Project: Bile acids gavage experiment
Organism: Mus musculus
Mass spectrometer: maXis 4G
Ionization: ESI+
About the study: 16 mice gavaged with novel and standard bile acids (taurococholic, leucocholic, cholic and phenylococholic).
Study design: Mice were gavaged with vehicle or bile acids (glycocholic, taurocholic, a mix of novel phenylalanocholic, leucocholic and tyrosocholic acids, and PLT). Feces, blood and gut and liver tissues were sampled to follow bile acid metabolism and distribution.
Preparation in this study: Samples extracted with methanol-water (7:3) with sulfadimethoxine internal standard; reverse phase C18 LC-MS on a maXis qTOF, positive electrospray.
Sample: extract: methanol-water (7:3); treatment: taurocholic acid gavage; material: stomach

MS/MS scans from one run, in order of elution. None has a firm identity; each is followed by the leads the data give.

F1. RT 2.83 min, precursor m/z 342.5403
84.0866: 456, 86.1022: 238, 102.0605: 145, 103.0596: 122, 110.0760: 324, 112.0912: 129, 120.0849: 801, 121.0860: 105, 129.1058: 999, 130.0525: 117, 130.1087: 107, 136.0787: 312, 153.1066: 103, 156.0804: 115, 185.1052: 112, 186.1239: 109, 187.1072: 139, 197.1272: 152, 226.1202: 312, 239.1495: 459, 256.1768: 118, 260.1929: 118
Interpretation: No annotation.

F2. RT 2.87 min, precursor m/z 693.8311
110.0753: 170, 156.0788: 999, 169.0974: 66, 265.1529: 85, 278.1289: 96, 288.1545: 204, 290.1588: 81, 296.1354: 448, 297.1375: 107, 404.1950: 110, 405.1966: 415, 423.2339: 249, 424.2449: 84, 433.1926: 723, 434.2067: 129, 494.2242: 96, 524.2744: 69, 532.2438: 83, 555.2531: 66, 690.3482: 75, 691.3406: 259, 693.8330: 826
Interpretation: Small ions: 169.0974 C8H13N2O2+.

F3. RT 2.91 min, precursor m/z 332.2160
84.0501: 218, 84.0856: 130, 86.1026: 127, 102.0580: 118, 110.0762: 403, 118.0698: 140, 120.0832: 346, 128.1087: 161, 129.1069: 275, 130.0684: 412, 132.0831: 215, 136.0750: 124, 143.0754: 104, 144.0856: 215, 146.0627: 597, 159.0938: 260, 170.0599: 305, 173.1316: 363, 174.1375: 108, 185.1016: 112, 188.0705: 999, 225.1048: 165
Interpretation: Ion formula C15H30N3O5+; adduct and structure open. This scan alone may not settle the call. Some main peaks are unassigned, so the spectrum may be mixed.
